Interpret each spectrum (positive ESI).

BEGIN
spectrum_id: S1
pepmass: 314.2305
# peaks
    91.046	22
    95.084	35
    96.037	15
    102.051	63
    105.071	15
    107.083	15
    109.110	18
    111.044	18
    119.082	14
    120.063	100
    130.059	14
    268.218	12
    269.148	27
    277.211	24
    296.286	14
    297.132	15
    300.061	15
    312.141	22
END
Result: Ion formula probably C17H32NO4+. Some main peaks are unassigned, so the spectrum may be mixed. RT = 13.5 min

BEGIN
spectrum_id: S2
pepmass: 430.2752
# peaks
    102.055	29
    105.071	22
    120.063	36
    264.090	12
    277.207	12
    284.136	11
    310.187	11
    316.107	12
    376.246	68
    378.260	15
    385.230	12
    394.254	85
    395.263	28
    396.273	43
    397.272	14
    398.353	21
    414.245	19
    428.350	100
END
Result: Mass differences fit 2 H2O to 394.254, 3 H2O to 376.246. Fragments with one fitting formula: 120.063 C4H10NO3+, 102.055 C4H8NO2+. RT = 12.5 min

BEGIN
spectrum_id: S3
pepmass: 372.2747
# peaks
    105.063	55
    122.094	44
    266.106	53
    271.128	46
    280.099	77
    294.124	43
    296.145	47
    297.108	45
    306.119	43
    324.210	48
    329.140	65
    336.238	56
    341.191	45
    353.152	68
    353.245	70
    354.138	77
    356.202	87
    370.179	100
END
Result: Ion formula probably C20H38NO5+. Another ion of the same compound would help confirm this. Some main peaks are unassigned, so the spectrum may be mixed. RT = 12.2 min

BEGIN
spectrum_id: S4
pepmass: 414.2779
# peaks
    102.052	27
    105.068	6 C8H9+
    107.084	12 C8H11+
    109.097	8
    120.063	42 C4H10NO3+
    259.204	8
    272.148	4
    277.217	25 C18H29O2+
    295.230	3
    350.269	11 C21H36NO3+
    351.263	3
    360.259	5
    377.285	5
    378.263	100 C22H36NO4+
    379.263	18
    380.254	5
    396.273	67 C22H38NO5+
    397.275	15
END
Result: Ion formula probably C22H40NO6+. Another ion of the same compound would help confirm this. RT = 14.5 min

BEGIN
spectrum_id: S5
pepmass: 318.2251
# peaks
    92.046	5
    95.080	9
    97.099	6
    102.052	71
    103.051	11
    107.092	7
    109.094	5
    117.053	5 C5H9O3+
    120.065	100 C4H10NO3+
    121.074	10
    282.202	44 C16H28NO3+
    283.209	11
    284.079	4
    298.127	5
    299.128	4
    300.220	44
    301.216	12
    316.200	4
END
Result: Likely formula C16H31NO5 ([M+H]+, ion C16H32NO5+). Class: Carboxylic acids and derivatives. RT = 12.5 min

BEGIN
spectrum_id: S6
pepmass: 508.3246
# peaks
    102.060	6
    105.071	12 C8H9+
    317.218	13
    335.234	69
    336.236	22
    353.244	32
    354.256	9
    371.253	12 C24H35O3+
    454.291	39 C28H40NO4+
    455.286	9
    472.304	100 C28H42NO5+
    473.307	18
    474.314	7
    489.230	8
    490.314	99 C28H44NO6+
    491.318	35
    492.295	7 C27H42NO7+
    506.360	8
END
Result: Likely formula C28H45NO7 ([M+H]+, ion C28H46NO7+). RT = 12.9 min

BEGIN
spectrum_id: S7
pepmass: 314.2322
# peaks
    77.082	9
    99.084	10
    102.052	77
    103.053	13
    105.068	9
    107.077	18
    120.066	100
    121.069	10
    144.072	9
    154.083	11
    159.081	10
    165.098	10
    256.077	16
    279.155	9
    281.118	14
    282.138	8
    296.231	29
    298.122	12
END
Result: Ion formula probably C17H32NO4+. Some main peaks are unassigned, so the spectrum may be mixed. RT = 13.3 min

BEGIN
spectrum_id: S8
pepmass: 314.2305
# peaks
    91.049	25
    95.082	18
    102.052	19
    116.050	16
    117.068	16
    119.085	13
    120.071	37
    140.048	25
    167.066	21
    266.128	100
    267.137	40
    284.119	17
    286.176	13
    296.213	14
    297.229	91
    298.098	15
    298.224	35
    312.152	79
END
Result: Composition C17H32NO4+; not identified further. This scan alone may not settle the call. Some main peaks are unassigned, so the spectrum may be mixed. RT = 14.1 min

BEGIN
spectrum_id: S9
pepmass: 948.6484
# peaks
    337.252	22 C24H33O+
    338.254	22
    412.281	86
    413.287	100
    414.288	32
    430.293	35
    431.298	35 C23H43O7+
    432.300	12
    448.306	12 C26H42NO5+
    449.310	10
    466.313	48
    467.319	49
    468.318	18
    483.338	20
    484.345	25
    932.626	55
    933.629	63
    934.631	17
END
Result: Tentatively glycocholic acid, CC(CCC(=O)NCC(=O)O)C1CCC2C3C(O)CC4CC(O)CCC4(C)C3CC(O)C12C (C26H43NO6, [2M+NH4]+). Class: Steroids and steroid derivatives. Another ion of the same compound would help confirm this. RT = 14.3 min

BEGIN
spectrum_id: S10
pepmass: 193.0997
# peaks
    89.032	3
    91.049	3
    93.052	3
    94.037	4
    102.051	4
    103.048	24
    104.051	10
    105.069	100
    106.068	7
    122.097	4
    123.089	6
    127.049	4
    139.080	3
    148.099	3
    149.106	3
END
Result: Formula candidates: C15H13+ (23% of fragment height). RT = 13.6 min

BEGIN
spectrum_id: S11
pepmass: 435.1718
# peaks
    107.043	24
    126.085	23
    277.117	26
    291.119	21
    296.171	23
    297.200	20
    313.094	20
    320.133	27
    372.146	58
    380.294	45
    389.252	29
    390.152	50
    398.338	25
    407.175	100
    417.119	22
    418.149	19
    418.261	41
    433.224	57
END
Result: Mass differences fit NH3 to 418.149, CO to 407.175, CH3NO to 390.152. RT = 13.5 min

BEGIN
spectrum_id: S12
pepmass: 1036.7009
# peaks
    120.062	7
    337.252	19 C24H33O+
    338.255	4
    456.310	100
    457.312	33
    458.316	6
    474.320	51
    475.322	20
    492.331	21
    493.335	7
    510.342	55
    511.342	17
    527.366	22
    528.371	7
    1019.676	52 C56H95N2O14+
    1020.679	35
    1021.684	12
    1036.702	7 precursor
END
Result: [2M+NH4]+ of C28H47NO7; probably Thr-CA, CC(O)C(NC(=O)CCC(C)C1CCC2C3C(O)CC4CC(O)CCC4(C)C3CC(O)C12C)C(=O)O or a near isomer. Another ion of the same compound would help confirm this. RT = 14.2 min

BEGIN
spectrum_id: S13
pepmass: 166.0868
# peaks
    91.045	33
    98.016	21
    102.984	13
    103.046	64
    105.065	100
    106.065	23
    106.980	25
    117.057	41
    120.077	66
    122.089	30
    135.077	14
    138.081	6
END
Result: Ion formula probably C9H12NO2+. This scan alone may not settle the call. Some main peaks are unassigned, so the spectrum may be mixed. RT = 11.8 min

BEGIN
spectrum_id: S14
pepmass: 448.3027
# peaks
    95.074	3
    103.045	3
    105.075	5
    107.080	6
    119.076	3
    277.192	4
    295.214	4
    296.230	3
    307.170	3
    319.238	20 C24H31+
    337.253	49 C24H33O+
    338.252	12
    412.286	100 C26H38NO3+
    413.288	24
    414.293	9
    430.297	7 C26H40NO4+
    431.284	3
    446.362	3
END
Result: Tentatively glycocholic acid, CC(CCC(=O)NCC(=O)O)C1CCC2C3C(O)CC4CC(O)CCC4(C)C3CC(O)C12C or a related isomer (C26H43NO6, [M+H-H2O]+). Class: Steroids and steroid derivatives. RT = 14.4 min.
Chance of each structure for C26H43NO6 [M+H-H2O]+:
  CC(CCC(=O)NCC(=O)O)C1CCC2C3CC(O)C4CC(O)CCC4(C)C3CC(O)C12C 0.10
  glycocholic acid, CC(CCC(=O)NCC(=O)O)C1CCC2C3C(O)CC4CC(O)CCC4(C)C3CC(O)C12C 0.08
  something else 0.82

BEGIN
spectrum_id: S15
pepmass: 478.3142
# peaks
    91.054	12 C7H7+
    105.073	16
    109.103	10
    119.077	11
    335.231	100
    336.239	23 C16H34NO6+
    337.245	10
    339.255	8
    342.215	8
    353.248	21 C24H33O2+
    424.281	26 C27H38NO3+
    440.257	9
    442.293	78 C27H40NO4+
    444.300	21
    458.166	8
    460.299	21 C27H42NO5+
    461.323	12
    476.315	19
END
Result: Ion formula probably C27H44NO6+. Class: Steroids and steroid derivatives. RT = 13.7 min

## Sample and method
Organism or sample type: Bacillus axarquiensis
Instrument: micrOTOF-Q II
Medium: A1 liquid medium
Extract: ethyl acetate
Material: bacterial culture extract
Insecticidal activity class: C
Method: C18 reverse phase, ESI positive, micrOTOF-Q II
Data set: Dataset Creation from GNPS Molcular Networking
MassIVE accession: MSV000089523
